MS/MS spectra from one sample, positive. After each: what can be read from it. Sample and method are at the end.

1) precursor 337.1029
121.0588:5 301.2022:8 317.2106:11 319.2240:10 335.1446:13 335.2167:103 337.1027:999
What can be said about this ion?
Tentative composition C18H18NaO5+. This ion alone may not settle the call. Retention 4.6 min.

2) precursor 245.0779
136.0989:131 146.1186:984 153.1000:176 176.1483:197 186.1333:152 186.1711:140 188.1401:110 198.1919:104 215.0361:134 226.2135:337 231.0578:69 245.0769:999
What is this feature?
Composition C12H14NaO4+; not identified further. This ion alone may not settle the call. Much of the strong signal is not assigned to this ion. Retention 4.7 min.

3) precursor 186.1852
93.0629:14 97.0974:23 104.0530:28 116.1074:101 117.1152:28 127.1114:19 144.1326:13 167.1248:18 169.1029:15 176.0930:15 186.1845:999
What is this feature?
Tentative composition C11H24NO+. Retention 4.7 min.
Peaks:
- 116.1074 C6H14NO+ (C5H10 lost)
- 127.1114 C8H15O+ (C3H9N lost)
- 186.1845 C11H24NO+ (precursor)
Candidates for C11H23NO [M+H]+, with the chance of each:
- 0.16 N-pentylhexanamide, CCCCCNC(=O)CCCCC
- 0.84 none of these

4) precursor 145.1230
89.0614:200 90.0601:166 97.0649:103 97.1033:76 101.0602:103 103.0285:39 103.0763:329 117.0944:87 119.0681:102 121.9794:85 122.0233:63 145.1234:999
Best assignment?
Likely formula C8H16O2 ([M+H]+, ion C8H17O2+). Retention 4.6 min.
Peaks:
- 97.0649 C6H9O+ (C2H8O lost)
- 101.0602 C5H9O2+ (C3H8 lost)
- 103.0763 C5H11O2+ (C3H6 lost)
- 145.1234 C8H17O2+ (precursor)
Candidates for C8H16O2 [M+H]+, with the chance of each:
- 0.41 octanoate, CCCCCCCC(=O)O
- 0.14 Methyl heptanoate, CCCCCCC(=O)OC
- 0.09 Hexyl acetate, CCCCCCOC(C)=O
- 0.36 none of these

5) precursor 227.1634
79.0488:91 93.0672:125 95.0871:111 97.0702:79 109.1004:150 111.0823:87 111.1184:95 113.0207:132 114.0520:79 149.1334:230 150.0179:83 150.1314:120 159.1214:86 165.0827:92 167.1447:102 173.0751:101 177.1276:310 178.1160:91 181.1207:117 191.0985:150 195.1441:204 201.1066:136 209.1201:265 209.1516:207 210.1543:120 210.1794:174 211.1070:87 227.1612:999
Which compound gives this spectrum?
Mass differences fit C2H6O to 181.1207, C2H4O2 to 167.1447. By mass alone: 167.1447 C11H19O+, 149.1334 C11H17+, 111.1184 C8H15+, 95.0871 C7H11+. Retention 4.6 min.

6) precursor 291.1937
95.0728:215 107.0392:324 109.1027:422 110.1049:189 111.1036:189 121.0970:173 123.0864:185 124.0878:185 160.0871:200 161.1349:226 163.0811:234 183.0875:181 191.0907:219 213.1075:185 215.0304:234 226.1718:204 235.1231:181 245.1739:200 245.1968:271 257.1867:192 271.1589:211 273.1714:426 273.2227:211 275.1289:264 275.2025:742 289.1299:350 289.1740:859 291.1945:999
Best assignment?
Tentative composition C18H27O3+. A better scan would help confirm this. Much of the strong signal is not assigned to this ion. Retention 4.7 min.

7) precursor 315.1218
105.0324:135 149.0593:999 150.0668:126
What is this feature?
[M+H]+ of C18H18O5, probably Diethylene glycol dibenzoate, O=C(OCCOCCOC(=O)c1ccccc1)c1ccccc1. A better scan would help confirm this. Retention 4.6 min.
Peaks:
- 105.0324 C7H5O+ benzoyl
- 149.0593 C9H9O2+ (C9H10O3 lost)
Candidates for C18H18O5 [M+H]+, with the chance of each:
- 0.85 Diethylene glycol dibenzoate, O=C(OCCOCCOC(=O)c1ccccc1)c1ccccc1
- 0.15 none of these

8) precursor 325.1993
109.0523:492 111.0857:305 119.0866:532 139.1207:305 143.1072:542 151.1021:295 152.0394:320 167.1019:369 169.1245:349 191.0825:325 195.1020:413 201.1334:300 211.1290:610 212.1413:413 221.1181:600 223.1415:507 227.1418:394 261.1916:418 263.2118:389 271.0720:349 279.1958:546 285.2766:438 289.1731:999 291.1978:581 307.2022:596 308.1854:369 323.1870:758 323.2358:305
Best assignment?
Tentative composition C18H29O5+. A better scan would help confirm this. Much of the strong signal is not assigned to this ion. Retention 4.5 min.

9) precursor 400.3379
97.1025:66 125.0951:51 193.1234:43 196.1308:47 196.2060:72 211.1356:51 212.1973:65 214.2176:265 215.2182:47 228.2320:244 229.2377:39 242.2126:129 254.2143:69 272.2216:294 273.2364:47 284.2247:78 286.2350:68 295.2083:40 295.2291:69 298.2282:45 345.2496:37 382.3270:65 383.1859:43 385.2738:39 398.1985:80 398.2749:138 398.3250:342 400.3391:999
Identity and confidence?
Tentative composition C23H46NO4+. A better scan would help confirm this. Retention 4.7 min.
Peaks:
- 97.1025 C7H13+
- 125.0951 C8H13O+
- 193.1234 C12H17O2+
- 196.2060 C13H26N+
- 214.2176 C13H28NO+ (C10H18O3 lost)
- 228.2320 C14H30NO+ (C9H16O3 lost)
- 242.2126 C14H28NO2+ (C9H18O2 lost)
- 254.2143 C15H28NO2+ (C8H18O2 lost)
- 272.2216 C15H30NO3+ (C8H16O lost)
- 284.2247 C16H30NO3+ (C7H16O lost)
- 286.2350 C16H32NO3+ (C7H14O lost)
- 400.3391 C23H46NO4+ (precursor)

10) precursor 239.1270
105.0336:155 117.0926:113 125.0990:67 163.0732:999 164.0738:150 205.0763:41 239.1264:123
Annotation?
Composition C13H19O4+; not identified further. A better scan would help confirm this. Much of the strong signal is not assigned to this ion. Retention 4.6 min.

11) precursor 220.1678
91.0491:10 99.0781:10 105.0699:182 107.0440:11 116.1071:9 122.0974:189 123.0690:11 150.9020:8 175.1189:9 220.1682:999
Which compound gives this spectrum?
Likely formula C14H21NO ([M+H]+, ion C14H22NO+). A better scan would help confirm this. Retention 4.7 min.
Peaks:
- 105.0699 C8H9+ (C6H13NO lost)
- 116.1071 C6H14NO+ (C8H8 lost)
- 122.0974 C8H12N+ (C6H10O lost)
- 220.1682 C14H22NO+ (precursor)
Candidates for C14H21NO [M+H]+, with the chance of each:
- 0.14 4-methyl-N-(2-phenylethyl)pentanamide, CC(C)CCC(=O)NCCc1ccccc1 (in silico)
- 0.86 none of these

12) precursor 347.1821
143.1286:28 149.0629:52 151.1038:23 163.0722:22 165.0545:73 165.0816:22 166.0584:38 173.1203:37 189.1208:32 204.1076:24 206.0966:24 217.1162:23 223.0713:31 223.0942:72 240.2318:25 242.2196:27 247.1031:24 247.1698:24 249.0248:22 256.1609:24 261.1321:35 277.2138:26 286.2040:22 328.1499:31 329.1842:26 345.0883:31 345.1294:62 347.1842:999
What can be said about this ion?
Tentative composition C20H27O5+. A better scan would help confirm this. Retention 4.6 min.

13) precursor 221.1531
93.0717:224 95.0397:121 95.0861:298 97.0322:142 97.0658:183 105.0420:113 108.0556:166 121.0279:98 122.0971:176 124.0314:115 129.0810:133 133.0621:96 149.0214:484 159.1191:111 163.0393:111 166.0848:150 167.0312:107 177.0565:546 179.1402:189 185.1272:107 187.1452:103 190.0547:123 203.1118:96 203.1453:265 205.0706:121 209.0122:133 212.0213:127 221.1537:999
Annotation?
Tentative composition C14H21O2+. Much of the strong signal is not assigned to this ion. Retention 4.7 min.

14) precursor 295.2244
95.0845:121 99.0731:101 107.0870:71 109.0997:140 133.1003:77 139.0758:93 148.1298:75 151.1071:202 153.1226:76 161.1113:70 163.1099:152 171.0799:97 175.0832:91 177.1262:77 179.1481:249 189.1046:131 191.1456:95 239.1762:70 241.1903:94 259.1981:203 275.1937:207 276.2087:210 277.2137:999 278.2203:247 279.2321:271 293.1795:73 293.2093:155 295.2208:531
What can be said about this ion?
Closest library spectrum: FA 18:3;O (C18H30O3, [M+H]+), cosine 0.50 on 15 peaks; too weak to name it. Ranked ion formulas (unconfirmed): C18H31O3+ (44% of fragment height). If right, neutral C18H30O3, [M+H]+. If C18H31O3+: fragment formulas: 277.2137 C18H29O2+, 177.1262 C12H17O+, 139.0758 C8H11O2+, 133.1003 C10H13+, 109.0997 C8H13+, 107.0870 C8H11+, 95.0845 C7H11+. Mass differences fit H2O to 277.2137. Retention 4.7 min.

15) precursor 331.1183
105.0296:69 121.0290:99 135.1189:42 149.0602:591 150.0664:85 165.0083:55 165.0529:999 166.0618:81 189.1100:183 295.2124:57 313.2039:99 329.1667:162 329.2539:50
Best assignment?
Likely formula C18H18O6 ([M+H]+, ion C18H19O6+). Likely class: Benzene and substituted derivatives. A better scan would help confirm this. Retention 4.7 min.
Peaks:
- 121.0290 C7H5O2+
- 149.0602 C9H9O2+ (C9H10O4 lost)
- 165.0529 C9H9O3+ (C9H10O3 lost)
Candidates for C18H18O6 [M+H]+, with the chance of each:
- 0.07 O=C(OCCOCCOC(=O)c1ccc(O)cc1)c1ccccc1 (in silico)
- 0.04 O=C(OCCOCCOC(=O)c1ccccc1O)c1ccccc1 (in silico)
- 0.89 none of these

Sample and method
Organism or sample type: Homo sapiens
Instrument: maXis
Preparation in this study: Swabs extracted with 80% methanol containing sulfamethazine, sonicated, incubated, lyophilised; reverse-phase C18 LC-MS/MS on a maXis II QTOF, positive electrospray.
Clinical group: deceased
Extract: 80% methanol
Material: skin swab
Treatment: decomposition of donor body outdoors
Method: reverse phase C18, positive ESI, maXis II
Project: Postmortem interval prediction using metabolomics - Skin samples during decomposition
